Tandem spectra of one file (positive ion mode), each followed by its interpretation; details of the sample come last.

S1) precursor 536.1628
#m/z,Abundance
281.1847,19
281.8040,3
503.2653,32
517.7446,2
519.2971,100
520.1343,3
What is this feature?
Tentative composition C26H26F4N3O3S+. A better scan would help confirm this. Some main peaks are unassigned, so the spectrum may be mixed. RT = 0.1 min

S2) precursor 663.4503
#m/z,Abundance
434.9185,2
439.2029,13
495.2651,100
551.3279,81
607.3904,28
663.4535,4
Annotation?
[M+H]+ of C42H63O4P, probably Tris(2,4-di-tert-butylphenyl)phosphate, CC(C)(C)c1ccc(OP(=O)(Oc2ccc(C(C)(C)C)cc2C(C)(C)C)Oc2ccc(C(C)(C)C)cc2C(C)(C)C)c(C(C)(C)C)c1. RT = 0.1 min.
Peaks:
439.2029 C26H32O4P+
495.2651 C30H40O4P+
551.3279 C34H48O4P+
607.3904 C38H56O4P+
663.4535 C42H64O4P+ (precursor)
Candidates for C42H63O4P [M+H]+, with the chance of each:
Tris(2,4-di-tert-butylphenyl)phosphate, CC(C)(C)c1ccc(OP(=O)(Oc2ccc(C(C)(C)C)cc2C(C)(C)C)Oc2ccc(C(C)(C)C)cc2C(C)(C)C)c(C(C)(C)C)c1: 0.80
tris(3,5-ditert-butylphenyl) phosphate, CC(C)(C)c1cc(OP(=O)(Oc2cc(C(C)(C)C)cc(C(C)(C)C)c2)Oc2cc(C(C)(C)C)cc(C(C)(C)C)c2)cc(C(C)(C)C)c1: 0.04
none of these: 0.16

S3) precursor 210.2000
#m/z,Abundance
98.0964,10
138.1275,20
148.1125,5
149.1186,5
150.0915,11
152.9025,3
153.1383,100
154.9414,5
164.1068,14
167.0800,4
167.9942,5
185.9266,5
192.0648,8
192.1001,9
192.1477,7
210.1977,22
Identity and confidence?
Formula: undetermined. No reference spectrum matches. RT = 0.2 min

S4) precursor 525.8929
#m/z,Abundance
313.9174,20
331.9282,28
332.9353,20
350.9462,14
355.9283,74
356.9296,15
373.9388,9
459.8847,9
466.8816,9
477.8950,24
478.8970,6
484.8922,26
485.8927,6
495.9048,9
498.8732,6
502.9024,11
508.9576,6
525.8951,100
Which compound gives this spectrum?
Reads as inorganic or metal-containing ion. RT = 0.2 min

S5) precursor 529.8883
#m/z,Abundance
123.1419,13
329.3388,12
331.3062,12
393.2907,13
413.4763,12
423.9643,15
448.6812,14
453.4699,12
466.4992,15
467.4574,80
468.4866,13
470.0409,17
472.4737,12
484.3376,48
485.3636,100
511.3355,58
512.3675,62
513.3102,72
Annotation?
Reads as inorganic or metal-containing ion. A better scan would help confirm this. RT = 0.3 min

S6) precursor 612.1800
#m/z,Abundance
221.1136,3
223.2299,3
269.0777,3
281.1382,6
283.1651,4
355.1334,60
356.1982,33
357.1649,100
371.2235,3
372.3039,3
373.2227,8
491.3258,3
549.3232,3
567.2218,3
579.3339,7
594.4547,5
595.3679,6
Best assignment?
Reads as siloxane background ion. A better scan would help confirm this. RT = 0.3 min

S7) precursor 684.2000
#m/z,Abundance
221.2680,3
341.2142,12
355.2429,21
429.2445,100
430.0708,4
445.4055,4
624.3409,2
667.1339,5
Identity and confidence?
Reads as siloxane background ion. A better scan would help confirm this. RT = 0.3 min

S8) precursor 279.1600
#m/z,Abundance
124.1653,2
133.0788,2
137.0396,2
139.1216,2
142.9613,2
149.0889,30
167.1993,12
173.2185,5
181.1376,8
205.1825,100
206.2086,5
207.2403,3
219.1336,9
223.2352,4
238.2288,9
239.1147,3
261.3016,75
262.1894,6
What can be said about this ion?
Tentative composition C16H23O4+. A better scan would help confirm this. Some main peaks are unassigned, so the spectrum may be mixed. RT = 0.4 min

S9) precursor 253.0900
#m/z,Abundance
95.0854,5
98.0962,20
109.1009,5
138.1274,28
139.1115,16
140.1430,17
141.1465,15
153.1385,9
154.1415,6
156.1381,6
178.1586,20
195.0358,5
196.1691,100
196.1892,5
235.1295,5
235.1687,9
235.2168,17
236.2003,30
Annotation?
Fragments with one fitting formula: 109.1009 C8H13+. Formula: undetermined. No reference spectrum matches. RT = 0.4 min

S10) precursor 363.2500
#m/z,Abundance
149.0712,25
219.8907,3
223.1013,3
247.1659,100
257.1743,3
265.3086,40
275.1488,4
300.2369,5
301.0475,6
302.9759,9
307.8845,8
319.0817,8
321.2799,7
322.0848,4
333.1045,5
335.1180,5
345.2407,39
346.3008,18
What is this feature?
Tentative composition C22H35O4+. A better scan would help confirm this. Some main peaks are unassigned, so the spectrum may be mixed. RT = 0.6 min

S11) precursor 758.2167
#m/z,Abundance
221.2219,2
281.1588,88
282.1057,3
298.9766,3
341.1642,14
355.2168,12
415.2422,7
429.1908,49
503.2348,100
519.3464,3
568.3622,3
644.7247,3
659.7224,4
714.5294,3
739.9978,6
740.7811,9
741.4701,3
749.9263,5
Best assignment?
Reads as siloxane background ion. A better scan would help confirm this. RT = 0.7 min

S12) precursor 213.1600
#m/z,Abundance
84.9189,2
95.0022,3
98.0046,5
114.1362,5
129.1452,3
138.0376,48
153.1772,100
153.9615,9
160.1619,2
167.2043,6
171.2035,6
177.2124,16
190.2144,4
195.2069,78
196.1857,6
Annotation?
The ion is C11H21N2O2+. A better scan would help confirm this. Some main peaks are unassigned, so the spectrum may be mixed. RT = 0.9 min

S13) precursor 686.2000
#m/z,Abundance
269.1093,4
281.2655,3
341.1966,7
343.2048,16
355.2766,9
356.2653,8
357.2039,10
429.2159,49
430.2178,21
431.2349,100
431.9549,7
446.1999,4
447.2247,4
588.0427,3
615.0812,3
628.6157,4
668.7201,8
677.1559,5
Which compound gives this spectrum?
Reads as siloxane background ion. A better scan would help confirm this. RT = 0.9 min

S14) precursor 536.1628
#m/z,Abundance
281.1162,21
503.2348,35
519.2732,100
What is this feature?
Reads as siloxane background ion. A better scan would help confirm this. RT = 1.1 min

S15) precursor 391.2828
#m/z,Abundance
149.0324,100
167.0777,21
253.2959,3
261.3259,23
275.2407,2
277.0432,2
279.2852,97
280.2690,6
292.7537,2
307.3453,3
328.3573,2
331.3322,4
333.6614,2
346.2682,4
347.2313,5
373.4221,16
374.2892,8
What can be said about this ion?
Tentative composition C24H39O4+. A better scan would help confirm this. Some main peaks are unassigned, so the spectrum may be mixed. RT = 1.1 min

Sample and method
Organism: Homo sapiens
Instrument: LTQ Orbitrap Velos
Sample metadata: time: 48 h; method: lipidomics LC-MS/MS positive mode, HSS T3 column, LTQ Orbitrap Velos; material: primary human airway epithelial cells; treatment: mock infection
Dataset: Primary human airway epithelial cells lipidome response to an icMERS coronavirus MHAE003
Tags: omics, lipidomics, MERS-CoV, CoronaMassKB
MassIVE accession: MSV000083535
